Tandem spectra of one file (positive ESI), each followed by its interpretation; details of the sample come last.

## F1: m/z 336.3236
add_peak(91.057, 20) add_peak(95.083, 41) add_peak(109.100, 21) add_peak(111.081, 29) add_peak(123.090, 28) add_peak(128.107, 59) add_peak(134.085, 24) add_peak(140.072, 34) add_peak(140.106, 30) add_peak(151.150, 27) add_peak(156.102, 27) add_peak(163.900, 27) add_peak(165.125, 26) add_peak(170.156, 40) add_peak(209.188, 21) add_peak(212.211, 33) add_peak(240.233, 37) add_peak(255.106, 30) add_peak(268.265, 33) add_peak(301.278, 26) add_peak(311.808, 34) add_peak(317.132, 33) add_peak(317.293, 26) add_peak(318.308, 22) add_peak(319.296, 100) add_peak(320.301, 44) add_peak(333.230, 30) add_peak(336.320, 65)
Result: Losses from the precursor: NH3 to 319.296. By mass alone: 111.081 C7H11O+. It comes off at 470 s.

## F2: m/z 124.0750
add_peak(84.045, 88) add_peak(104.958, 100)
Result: Ion formula probably C7H10NO+. A better scan would help confirm this. It comes off at 474 s.

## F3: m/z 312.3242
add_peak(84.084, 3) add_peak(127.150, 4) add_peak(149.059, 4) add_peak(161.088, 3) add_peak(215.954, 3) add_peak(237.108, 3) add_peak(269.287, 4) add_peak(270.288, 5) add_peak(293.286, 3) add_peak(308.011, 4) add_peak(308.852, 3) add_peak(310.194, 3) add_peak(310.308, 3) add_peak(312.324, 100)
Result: Ion formula probably C20H42NO+. A better scan would help confirm this. It comes off at 475 s.

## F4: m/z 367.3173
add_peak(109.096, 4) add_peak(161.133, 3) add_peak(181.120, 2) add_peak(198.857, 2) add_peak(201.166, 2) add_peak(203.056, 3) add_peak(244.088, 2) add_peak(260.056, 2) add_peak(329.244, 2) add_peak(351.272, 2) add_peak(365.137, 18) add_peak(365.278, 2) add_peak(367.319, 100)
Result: Ion formula probably C21H44NaO3+. A better scan would help confirm this. It comes off at 483 s.

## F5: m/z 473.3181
add_peak(132.095, 5) add_peak(147.109, 5) add_peak(160.892, 3) add_peak(162.911, 5) add_peak(173.038, 10) add_peak(204.985, 6) add_peak(249.064, 77) add_peak(250.059, 15) add_peak(254.848, 5) add_peak(262.836, 5) add_peak(267.867, 4) add_peak(278.831, 5) add_peak(286.811, 4) add_peak(298.238, 4) add_peak(298.788, 5) add_peak(305.129, 48) [C17H22O3P+] add_peak(306.133, 13) add_peak(323.131, 4) add_peak(361.130, 5) add_peak(361.191, 77) [C21H30O3P+] add_peak(362.192, 25) add_peak(380.216, 4) add_peak(417.194, 4) add_peak(417.254, 69) [C25H38O3P+] add_peak(418.259, 13) add_peak(450.003, 4) add_peak(471.372, 6) add_peak(473.318, 100) [precursor]
Result: Ion C29H46O3P+, likely [M+H]+ of C29H45O3P; structure open. Class: Benzene and substituted derivatives. A better scan would help confirm this. It comes off at 494 s.
Structure candidates for C29H45O3P [M+H]+, most likely first: bis(2,4-ditert-butylphenyl) methyl phosphite, COP(Oc1ccc(C(C)(C)C)cc1C(C)(C)C)Oc1ccc(C(C)(C)C)cc1C(C)(C)C 0.17 | CC(C)(C)c1ccc(OP(C)(=O)Oc2ccc(C(C)(C)C)cc2C(C)(C)C)c(C(C)(C)C)c1 0.15 | none of these 0.68

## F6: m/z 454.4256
add_peak(91.056, 5) add_peak(93.071, 9) add_peak(99.118, 4) [C7H15+] add_peak(138.127, 32) [C9H16N+] add_peak(139.127, 4) add_peak(153.038, 5) add_peak(156.138, 4) [C9H18NO+] add_peak(167.123, 4) add_peak(184.131, 14) add_peak(184.868, 6) add_peak(184.885, 7) add_peak(185.138, 6) add_peak(187.050, 7) add_peak(256.261, 4) add_peak(268.297, 19) [C18H38N+] add_peak(270.311, 44) add_peak(284.740, 7) add_peak(284.808, 6) add_peak(352.354, 4) add_peak(408.421, 25) [C27H54NO+] add_peak(408.488, 5) add_peak(409.424, 7) add_peak(436.415, 100) [C28H54NO2+] add_peak(437.422, 39) add_peak(438.419, 7) add_peak(451.376, 27) add_peak(452.386, 9) add_peak(454.426, 43) [precursor]
Result: Composition C28H56NO3+; not identified further. A better scan would help confirm this. It comes off at 495 s.
Structure candidates for C28H55NO3 [M+H]+, most likely first: 10-(octadecylamino)-10-oxodecanoic acid, CCCCCCCCCCCCCCCCCCNC(=O)CCCCCCCCC(=O)O 0.12 | none of these 0.88

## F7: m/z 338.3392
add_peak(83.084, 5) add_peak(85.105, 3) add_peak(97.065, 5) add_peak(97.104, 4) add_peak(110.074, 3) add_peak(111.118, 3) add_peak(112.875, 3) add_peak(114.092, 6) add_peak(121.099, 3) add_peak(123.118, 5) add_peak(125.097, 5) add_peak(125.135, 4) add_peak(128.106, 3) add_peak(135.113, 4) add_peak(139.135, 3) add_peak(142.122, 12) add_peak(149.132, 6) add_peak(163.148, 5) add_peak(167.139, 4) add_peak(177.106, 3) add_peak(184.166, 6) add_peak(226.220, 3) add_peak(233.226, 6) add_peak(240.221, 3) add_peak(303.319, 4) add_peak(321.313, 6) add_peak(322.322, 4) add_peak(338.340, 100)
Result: Composition C22H44NO+; not identified further. A better scan would help confirm this. It comes off at 495 s.

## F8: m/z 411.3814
add_peak(80.949, 5) add_peak(95.085, 9) [C7H11+] add_peak(97.102, 6) [C7H13+] add_peak(109.101, 100) [C8H13+] add_peak(110.106, 16) add_peak(111.892, 8) add_peak(114.134, 7) add_peak(127.112, 15) [C8H15O+] add_peak(148.988, 7) add_peak(215.172, 8) add_peak(237.110, 6) add_peak(284.803, 6) add_peak(342.766, 7) add_peak(344.224, 6) add_peak(349.153, 5) add_peak(349.208, 9) add_peak(354.740, 7) add_peak(386.274, 10) add_peak(393.377, 5) add_peak(396.405, 7) add_peak(408.978, 6) add_peak(409.323, 7)
Result: Ion C26H51O3+, likely [M+H]+ of C26H50O3; structure open. A better scan would help confirm this. It comes off at 496 s.

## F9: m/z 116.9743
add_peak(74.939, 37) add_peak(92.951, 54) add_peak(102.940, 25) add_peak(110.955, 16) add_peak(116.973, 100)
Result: Reads as inorganic or metal-containing ion. It comes off at 497 s.

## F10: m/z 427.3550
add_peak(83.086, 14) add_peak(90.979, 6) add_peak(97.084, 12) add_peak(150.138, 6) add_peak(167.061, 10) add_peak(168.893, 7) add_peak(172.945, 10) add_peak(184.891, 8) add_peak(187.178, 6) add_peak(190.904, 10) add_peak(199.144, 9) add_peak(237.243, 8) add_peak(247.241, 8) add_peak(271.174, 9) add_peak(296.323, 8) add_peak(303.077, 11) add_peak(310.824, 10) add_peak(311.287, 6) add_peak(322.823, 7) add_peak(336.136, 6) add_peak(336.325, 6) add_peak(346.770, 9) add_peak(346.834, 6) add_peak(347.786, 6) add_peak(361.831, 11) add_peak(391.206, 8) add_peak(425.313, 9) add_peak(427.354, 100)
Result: Ion formula probably C29H47O2+. A better scan would help confirm this. It comes off at 497 s.

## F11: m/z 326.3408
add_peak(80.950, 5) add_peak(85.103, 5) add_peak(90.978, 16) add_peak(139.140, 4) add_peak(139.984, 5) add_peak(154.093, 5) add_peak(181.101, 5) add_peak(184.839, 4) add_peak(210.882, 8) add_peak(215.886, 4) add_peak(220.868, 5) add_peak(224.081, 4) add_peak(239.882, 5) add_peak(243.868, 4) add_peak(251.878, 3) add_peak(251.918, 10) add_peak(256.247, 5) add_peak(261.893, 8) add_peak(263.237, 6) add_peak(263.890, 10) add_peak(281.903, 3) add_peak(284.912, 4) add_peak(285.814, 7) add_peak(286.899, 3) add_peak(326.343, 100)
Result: Ion formula probably C21H44NO+. A better scan would help confirm this. It comes off at 499 s.

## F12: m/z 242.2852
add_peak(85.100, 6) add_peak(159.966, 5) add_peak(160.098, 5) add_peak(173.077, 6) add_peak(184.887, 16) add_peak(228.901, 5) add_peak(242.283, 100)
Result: Ion formula probably C16H36N+. It comes off at 500 s.

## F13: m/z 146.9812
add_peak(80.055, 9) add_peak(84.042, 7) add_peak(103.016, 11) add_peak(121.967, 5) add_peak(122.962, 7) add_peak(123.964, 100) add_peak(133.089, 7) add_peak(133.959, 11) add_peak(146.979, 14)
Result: Reads as inorganic or metal-containing ion. It comes off at 504 s.

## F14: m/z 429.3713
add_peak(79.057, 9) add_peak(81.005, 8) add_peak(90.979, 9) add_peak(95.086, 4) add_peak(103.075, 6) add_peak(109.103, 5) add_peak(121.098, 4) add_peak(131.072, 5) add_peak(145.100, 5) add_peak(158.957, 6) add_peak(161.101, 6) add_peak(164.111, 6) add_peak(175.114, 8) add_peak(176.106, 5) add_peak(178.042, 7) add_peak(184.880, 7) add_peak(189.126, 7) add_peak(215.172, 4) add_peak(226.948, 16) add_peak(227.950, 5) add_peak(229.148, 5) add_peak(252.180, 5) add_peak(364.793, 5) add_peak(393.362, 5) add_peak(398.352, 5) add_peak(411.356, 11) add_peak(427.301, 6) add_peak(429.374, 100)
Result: Ion formula probably C29H49O2+. A better scan would help confirm this. It comes off at 506 s.

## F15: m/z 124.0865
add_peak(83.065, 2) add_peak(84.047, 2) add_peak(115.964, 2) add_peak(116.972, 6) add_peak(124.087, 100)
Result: Ion formula probably C6H10N3+. It comes off at 508 s.

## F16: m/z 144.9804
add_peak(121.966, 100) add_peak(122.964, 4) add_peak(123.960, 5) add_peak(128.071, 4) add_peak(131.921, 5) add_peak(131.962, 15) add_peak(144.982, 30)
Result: Ion formula probably C2H7ClO3P+. A better scan would help confirm this. Much of the strong signal is not assigned to this ion. It comes off at 508 s.

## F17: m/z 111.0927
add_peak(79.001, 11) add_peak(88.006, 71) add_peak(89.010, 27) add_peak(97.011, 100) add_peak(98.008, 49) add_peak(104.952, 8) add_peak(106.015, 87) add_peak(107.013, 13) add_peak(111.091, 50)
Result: Ion formula probably C6H11N2+. A better scan would help confirm this. Much of the strong signal is not assigned to this ion. It comes off at 513 s.

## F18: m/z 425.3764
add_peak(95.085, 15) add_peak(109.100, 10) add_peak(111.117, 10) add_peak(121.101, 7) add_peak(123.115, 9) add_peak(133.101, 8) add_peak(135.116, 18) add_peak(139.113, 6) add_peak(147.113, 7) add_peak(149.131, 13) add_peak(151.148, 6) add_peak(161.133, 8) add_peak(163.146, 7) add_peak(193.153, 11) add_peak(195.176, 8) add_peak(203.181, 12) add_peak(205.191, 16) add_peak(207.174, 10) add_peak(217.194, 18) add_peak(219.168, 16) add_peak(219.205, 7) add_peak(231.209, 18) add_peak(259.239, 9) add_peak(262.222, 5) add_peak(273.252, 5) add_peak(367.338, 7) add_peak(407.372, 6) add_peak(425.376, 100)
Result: Composition C30H49O+; not identified further. It comes off at 521 s.

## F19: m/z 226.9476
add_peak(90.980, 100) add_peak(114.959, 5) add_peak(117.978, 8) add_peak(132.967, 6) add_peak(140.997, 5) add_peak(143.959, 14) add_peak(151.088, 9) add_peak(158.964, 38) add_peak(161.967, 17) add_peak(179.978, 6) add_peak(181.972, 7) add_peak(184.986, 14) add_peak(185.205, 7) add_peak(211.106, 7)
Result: Reads as inorganic or metal-containing ion. It comes off at 522 s.

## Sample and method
Source: Homo sapiens
Mass spectrometer: impact
Preparation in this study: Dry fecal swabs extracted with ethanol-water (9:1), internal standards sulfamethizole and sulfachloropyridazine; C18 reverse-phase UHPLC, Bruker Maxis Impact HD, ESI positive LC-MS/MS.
Sample: method: C18 reverse phase, ESI positive, Maxis Impact HD; material: feces; time: day 24; extract: ethanol-water (9:1); clinical group: healthy
Study: Malawi Legume Study
